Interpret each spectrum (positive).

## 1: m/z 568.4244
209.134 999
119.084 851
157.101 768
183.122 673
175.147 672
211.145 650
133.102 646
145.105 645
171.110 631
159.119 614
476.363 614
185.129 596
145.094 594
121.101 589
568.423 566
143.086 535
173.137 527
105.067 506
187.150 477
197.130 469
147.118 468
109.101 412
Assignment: Best ion formula, uncertain: C40H55O2+. The selected precursor is its M+1 isotope peak. Observed at 3.4 min. Energy setting: 20.

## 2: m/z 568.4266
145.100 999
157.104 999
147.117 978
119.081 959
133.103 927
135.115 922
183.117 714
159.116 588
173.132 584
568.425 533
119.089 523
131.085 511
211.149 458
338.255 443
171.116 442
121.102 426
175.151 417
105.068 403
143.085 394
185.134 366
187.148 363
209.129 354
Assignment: Best ion formula, uncertain: C40H55O2+. The selected precursor is its M+1 isotope peak. Observed at 3.5 min. Energy setting: 20.

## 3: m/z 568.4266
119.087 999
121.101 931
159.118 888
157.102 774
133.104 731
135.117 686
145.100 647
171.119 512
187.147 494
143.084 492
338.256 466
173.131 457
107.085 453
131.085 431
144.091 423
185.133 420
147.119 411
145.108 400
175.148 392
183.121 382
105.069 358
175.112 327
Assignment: Best ion formula, uncertain: C40H55O2+. The selected precursor is its M+1 isotope peak. Observed at 3.5 min. Energy setting: 20.

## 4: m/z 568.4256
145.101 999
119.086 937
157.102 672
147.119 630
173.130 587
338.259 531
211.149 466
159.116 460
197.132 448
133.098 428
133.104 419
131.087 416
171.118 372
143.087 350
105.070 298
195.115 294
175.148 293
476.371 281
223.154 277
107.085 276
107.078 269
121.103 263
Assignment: Best ion formula, uncertain: C40H55O2+. The selected precursor is its M+1 isotope peak. Observed at 3.5 min. Energy setting: 20.

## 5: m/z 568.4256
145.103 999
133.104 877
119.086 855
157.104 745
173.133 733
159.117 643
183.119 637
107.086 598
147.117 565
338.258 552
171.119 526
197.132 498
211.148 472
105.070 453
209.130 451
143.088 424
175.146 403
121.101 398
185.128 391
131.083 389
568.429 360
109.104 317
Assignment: Best ion formula, uncertain: C40H55O2+. The selected precursor is its M+1 isotope peak. Observed at 3.5 min. Energy setting: 20.

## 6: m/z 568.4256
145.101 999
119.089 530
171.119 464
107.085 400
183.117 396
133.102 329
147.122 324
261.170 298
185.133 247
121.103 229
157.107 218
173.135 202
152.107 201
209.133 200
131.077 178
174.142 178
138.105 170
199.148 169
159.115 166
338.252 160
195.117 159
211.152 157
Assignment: Fragments with one fitting formula: 145.101 C11H13+, 133.102 C10H13+. Observed at 3.5 min. Energy setting: 20.

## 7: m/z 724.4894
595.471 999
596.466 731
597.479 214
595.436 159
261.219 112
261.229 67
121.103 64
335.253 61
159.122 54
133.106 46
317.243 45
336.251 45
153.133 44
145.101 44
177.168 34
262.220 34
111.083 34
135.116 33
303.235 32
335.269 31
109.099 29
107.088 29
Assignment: A weak lead: PA 37:6, C40H67O8P, [M+NH4]+. Observed at 3.5 min. Energy setting: 20.
Peaks:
- 145.101 C11H13+

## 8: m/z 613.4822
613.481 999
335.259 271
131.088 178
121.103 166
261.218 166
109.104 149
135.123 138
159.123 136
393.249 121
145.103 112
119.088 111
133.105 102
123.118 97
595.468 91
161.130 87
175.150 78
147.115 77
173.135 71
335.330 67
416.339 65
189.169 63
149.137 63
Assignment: Best ion formula, uncertain: C39H65O5+. Observed at 3.5 min. Energy setting: 20.

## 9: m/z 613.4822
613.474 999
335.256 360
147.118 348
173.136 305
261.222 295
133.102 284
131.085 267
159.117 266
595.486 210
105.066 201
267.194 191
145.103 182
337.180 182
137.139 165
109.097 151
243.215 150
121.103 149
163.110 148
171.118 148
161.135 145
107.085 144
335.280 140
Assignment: Fragments with one fitting formula: 171.118 C13H15+, 159.117 C12H15+, 133.102 C10H13+, 107.085 C8H11+. Observed at 3.6 min. Energy setting: 20.

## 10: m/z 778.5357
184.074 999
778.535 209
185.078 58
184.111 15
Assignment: Likely formula C44H76NO8P ([M+H]+, ion C44H77NO8P+). Observed at 3.6 min. Energy setting: 20.

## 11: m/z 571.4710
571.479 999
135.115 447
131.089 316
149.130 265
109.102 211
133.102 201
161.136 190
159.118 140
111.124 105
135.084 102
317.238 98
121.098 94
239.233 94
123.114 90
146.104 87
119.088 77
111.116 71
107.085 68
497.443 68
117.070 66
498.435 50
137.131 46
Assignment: Fragments with one fitting formula: 159.118 C12H15+, 133.102 C10H13+, 111.116 C8H15+, 109.102 C8H13+. Observed at 3.6 min. Energy setting: 20.

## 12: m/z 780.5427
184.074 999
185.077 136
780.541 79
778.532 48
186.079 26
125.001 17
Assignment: Probably PC 36:6, C44H76NO8P, as [M+H]+. The selected precursor is its M+2 isotope peak. Observed at 3.6 min. Energy setting: 20.

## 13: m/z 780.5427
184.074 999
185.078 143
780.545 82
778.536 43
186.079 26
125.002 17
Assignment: Probably PC 36:6, C44H76NO8P, as [M+H]+. The selected precursor is its M+2 isotope peak. Observed at 3.6 min. Energy setting: 20.

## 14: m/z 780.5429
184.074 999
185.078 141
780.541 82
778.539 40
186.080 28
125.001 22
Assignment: Probably PC 36:6, C44H76NO8P, as [M+H]+. The selected precursor is its M+2 isotope peak. Observed at 3.6 min. Energy setting: 20.

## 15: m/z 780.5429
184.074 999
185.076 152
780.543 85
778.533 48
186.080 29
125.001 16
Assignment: Probably PC 36:6, C44H76NO8P, as [M+H]+. The selected precursor is its M+2 isotope peak. Observed at 3.7 min. Energy setting: 20.

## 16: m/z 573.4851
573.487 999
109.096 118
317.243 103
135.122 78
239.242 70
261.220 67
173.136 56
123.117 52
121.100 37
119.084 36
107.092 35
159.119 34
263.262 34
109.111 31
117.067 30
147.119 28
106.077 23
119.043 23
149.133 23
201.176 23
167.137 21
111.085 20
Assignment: Best ion formula, uncertain: C37H65O4+. This scan alone may not settle the call. Observed at 3.7 min. Energy setting: 20.

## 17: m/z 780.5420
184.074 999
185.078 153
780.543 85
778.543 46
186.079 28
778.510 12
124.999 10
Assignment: Probably PC 36:6, C44H76NO8P, as [M+H]+. The selected precursor is its M+2 isotope peak. Observed at 3.7 min. Energy setting: 20.

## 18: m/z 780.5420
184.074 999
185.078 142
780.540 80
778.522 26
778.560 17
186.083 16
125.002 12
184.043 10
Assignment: Probably PC 36:6, C44H76NO8P, as [M+H]+. The selected precursor is its M+2 isotope peak. Observed at 3.7 min. Energy setting: 20.

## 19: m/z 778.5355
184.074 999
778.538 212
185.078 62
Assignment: Likely formula C44H76NO8P ([M+H]+, ion C44H77NO8P+). Class: Glycerophospholipids. Observed at 3.7 min. Energy setting: 20.

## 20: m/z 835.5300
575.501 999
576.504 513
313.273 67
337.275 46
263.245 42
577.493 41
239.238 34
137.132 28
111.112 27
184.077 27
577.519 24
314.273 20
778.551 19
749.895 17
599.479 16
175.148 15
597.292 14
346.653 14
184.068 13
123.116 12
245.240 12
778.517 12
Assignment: A weak lead: PI 34:2, C43H79O13P, [M+H]+. Observed at 3.7 min. Energy setting: 20.
Peaks:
- 313.273 C19H37O3+
- 337.275 C21H37O3+
- 575.501 C37H67O4+

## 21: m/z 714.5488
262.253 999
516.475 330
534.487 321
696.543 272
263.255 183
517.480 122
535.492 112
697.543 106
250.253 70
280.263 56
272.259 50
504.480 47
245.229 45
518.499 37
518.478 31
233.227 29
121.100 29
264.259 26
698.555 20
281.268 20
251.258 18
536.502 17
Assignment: A weak lead: HexCer 34:2;O3, C40H75NO9, [M+H]+. Observed at 3.8 min. Energy setting: 20.
Peaks:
- 250.253 C17H32N+
- 262.253 C18H32N+
- 272.259 C16H34NO2+
- 280.263 C18H34NO+
- 504.480 C33H62NO2+
- 516.475 C34H62NO2+ (C6H14O7 lost)
- 534.487 C34H64NO3+ (C6H12O6 lost)
- 696.543 C40H74NO8+ (H2O lost)

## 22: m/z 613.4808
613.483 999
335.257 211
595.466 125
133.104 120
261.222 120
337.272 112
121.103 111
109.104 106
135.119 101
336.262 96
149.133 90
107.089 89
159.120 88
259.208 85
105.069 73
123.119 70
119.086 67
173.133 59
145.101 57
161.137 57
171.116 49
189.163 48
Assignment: Ion formula C39H65O5+; adduct and structure open. This scan alone may not settle the call. Observed at 3.8 min. Energy setting: 20.

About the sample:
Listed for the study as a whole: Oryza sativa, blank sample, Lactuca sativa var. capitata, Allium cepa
Instrument: Waters Xevo G2 Q-Tof
Sample: organism: Cucumis melo var. cantalupo; cultivar: Lennon; tissue: leaf, stem; growth med: soil (promix and vermiculite)
Study: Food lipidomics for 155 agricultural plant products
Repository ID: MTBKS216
